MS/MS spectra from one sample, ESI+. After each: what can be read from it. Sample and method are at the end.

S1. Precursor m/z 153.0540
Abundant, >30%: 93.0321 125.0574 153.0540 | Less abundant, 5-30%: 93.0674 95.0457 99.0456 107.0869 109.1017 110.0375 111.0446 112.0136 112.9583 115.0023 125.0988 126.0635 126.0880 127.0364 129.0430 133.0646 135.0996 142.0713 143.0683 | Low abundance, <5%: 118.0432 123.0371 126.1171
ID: Best ion formula, uncertain: C8H9O3+. Retention time: 2.8 min.

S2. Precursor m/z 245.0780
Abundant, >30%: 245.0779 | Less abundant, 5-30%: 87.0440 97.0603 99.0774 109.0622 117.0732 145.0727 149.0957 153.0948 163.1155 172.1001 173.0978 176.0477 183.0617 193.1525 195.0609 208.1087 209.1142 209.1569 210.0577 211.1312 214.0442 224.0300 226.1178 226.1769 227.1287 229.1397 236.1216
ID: Composition C12H14NaO4+; not identified further. Another ion of the same compound would help confirm this. Retention time: 2.9 min.

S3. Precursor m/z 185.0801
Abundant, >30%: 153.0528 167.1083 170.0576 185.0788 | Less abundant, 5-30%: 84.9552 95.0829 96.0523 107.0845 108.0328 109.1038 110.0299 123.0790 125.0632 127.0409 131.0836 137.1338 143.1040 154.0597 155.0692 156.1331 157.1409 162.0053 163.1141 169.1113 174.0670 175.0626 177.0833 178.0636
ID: Neutral losses: CH2O to 155.0692, CH4O to 153.0528. Retention time: 2.8 min.

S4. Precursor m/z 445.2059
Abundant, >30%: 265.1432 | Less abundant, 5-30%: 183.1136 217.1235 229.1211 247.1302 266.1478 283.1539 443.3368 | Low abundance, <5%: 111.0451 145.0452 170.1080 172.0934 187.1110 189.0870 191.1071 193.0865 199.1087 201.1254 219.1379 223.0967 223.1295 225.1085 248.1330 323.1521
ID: C21H33O10+; most likely C21H32O10 as [M+H]+. No structure assigned. This scan alone may not settle the call. (p = 0.72). Retention time: 2.8 min.
Candidates for C21H32O10 [M+H]+, with the chance of each: dihydrophaseic acid 4-O-glucoside, CC(C=CC1(O)C2(C)COC1(C)CC(OC1OC(CO)C(O)C(O)C1O)C2)=CC(=O)O, p=0.18; not listed, p=0.82

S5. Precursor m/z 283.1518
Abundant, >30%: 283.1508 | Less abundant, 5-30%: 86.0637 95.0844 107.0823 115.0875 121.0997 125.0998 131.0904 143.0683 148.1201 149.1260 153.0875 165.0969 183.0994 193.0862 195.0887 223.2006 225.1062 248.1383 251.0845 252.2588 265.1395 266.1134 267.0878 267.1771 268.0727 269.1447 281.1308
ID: Best ion formula, uncertain: C13H24NaO5+. This scan alone may not settle the call. Retention time: 2.9 min.

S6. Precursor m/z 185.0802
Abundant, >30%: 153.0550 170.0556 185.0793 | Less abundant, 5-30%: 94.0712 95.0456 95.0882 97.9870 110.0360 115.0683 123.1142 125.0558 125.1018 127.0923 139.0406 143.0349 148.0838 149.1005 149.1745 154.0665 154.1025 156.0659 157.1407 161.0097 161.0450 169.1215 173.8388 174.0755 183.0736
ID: Low-mass fragments fit 170.0556 C6H8N3O3+, 156.0659 C7H10NO3+, 153.0550 C8H9O3+. Retention time: 2.8 min.

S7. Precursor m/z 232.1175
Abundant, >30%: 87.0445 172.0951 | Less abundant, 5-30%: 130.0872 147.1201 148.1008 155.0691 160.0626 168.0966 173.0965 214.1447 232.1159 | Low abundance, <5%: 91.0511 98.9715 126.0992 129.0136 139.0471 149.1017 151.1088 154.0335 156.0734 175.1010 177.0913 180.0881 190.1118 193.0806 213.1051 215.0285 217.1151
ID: Fragment formulas: 130.0872 C6H12NO2+, 87.0445 C4H7O2+. Best ion formula, uncertain: C10H18NO5+. Retention time: 2.9 min.

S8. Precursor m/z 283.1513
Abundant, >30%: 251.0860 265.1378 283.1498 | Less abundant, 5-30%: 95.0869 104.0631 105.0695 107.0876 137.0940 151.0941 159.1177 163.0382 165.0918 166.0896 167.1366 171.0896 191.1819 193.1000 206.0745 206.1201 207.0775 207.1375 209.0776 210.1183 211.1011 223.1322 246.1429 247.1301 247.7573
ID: Best ion formula, uncertain: C13H24NaO5+. This scan alone may not settle the call. Retention time: 2.9 min.

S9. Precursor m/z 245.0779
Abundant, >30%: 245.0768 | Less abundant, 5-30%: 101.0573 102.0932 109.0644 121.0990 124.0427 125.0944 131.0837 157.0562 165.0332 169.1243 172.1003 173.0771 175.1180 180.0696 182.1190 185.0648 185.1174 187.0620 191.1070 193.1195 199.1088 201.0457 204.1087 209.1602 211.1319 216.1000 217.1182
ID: Composition C12H14NaO4+; not identified further. Another ion of the same compound would help confirm this. Retention time: 2.9 min.

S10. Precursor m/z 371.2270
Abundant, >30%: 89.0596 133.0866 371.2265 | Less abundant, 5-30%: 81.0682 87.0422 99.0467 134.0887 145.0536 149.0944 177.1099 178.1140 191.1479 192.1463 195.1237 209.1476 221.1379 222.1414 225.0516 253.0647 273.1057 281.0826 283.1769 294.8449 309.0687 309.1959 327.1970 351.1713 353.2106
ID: Fragments: 133.0866 C6H13O3+, 89.0596 C4H9O2+. Composition C16H35O9+; not identified further. Retention time: 2.9 min.

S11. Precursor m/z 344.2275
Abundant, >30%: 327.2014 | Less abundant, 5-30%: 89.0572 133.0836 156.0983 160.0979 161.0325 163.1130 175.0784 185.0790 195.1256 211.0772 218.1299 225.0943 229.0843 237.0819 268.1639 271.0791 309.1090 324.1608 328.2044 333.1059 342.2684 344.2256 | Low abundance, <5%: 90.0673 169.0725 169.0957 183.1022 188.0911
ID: [M+NH4]+ of C14H30O8, probably heptaethylene glycol, OCCOCCOCCOCCOCCOCCOCCO. Likely class: Organooxygen compounds. This scan alone may not settle the call. (p = 0.86). Retention time: 2.8 min.
Candidates for C14H30O8 [M+NH4]+, with the chance of each: heptaethylene glycol, OCCOCCOCCOCCOCCOCCOCCO, p=0.86; not listed, p=0.14

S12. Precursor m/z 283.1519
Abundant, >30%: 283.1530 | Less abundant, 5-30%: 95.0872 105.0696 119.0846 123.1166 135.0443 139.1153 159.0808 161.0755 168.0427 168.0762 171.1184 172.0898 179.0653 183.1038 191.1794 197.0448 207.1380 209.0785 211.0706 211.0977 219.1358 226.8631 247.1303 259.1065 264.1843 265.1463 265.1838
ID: Best ion formula, uncertain: C13H24NaO5+. This scan alone may not settle the call. Retention time: 2.9 min.

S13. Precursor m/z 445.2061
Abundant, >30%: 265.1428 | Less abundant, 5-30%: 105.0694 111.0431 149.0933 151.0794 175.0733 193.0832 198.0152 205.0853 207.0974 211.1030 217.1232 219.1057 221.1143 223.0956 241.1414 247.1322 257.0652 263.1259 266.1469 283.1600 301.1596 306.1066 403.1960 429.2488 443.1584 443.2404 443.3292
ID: C21H33O10+; most likely C21H32O10 as [M+H]+. No structure assigned. (p = 0.82). Retention time: 2.8 min.
Candidates for C21H32O10 [M+H]+, with the chance of each: dihydrophaseic acid 4-O-glucoside, CC(C=CC1(O)C2(C)COC1(C)CC(OC1OC(CO)C(O)C(O)C1O)C2)=CC(=O)O, p=0.43; not listed, p=0.57

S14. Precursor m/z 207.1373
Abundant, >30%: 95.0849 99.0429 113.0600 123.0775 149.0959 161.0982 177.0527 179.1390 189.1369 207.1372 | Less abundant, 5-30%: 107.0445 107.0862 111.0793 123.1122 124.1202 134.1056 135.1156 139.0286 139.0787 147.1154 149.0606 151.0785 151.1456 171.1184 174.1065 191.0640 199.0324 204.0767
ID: Composition C13H19O2+; not identified further. This scan alone may not settle the call. Much of the strong signal is not assigned to this ion. Retention time: 2.9 min.

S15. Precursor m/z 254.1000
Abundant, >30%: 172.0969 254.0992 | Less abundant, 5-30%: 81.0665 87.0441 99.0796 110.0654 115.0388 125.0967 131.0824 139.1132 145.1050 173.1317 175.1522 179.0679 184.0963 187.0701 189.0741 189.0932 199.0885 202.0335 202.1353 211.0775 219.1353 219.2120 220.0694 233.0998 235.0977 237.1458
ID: Composition C10H17NNaO5+; not identified further. Another ion of the same compound would help confirm this. Retention time: 2.9 min.

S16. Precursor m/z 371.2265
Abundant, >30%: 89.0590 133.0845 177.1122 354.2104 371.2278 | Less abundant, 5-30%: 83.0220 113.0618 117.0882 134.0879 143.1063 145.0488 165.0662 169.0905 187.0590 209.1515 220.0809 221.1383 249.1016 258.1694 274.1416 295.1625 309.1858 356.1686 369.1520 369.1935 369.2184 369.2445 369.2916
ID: Composition C16H35O9+; not identified further. This scan alone may not settle the call. Much of the strong signal is not assigned to this ion. Retention time: 2.8 min.

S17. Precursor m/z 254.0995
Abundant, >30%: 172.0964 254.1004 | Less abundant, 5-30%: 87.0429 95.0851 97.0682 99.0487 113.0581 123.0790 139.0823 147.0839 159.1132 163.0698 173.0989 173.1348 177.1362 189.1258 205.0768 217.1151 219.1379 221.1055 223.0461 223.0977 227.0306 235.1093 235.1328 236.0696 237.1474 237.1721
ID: Best ion formula, uncertain: C10H17NNaO5+. Another ion of the same compound would help confirm this. Retention time: 2.9 min.

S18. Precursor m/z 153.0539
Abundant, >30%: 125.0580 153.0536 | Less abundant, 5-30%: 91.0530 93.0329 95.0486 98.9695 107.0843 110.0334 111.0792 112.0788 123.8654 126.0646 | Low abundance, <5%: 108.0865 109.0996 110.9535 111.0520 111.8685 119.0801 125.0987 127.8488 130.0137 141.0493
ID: Composition C8H9O3+; not identified further. This scan alone may not settle the call. Retention time: 2.8 min.

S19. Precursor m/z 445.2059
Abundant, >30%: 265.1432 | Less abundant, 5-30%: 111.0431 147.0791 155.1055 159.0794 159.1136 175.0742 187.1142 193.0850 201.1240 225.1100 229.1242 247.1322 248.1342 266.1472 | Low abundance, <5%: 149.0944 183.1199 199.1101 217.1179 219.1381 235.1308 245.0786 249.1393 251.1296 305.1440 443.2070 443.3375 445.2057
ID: [M+H]+ of C21H32O10; a weak lead is dihydrophaseic acid 4-O-glucoside, CC(C=CC1(O)C2(C)COC1(C)CC(OC1OC(CO)C(O)C(O)C1O)C2)=CC(=O)O or something close to it. This scan alone may not settle the call. (p = 0.50). Retention time: 2.8 min.
Candidates for C21H32O10 [M+H]+, with the chance of each: dihydrophaseic acid 4-O-glucoside, CC(C=CC1(O)C2(C)COC1(C)CC(OC1OC(CO)C(O)C(O)C1O)C2)=CC(=O)O, p=0.50; not listed, p=0.50

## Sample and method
Listed for the study as a whole: Homo sapiens, environmental samples
Instrument: maXis
Preparation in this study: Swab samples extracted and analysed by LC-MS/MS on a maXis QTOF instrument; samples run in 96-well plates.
This injection: material: house wall surface
Data set: Amazon skin and environmental samples
Tags: Amazon, skin, environment
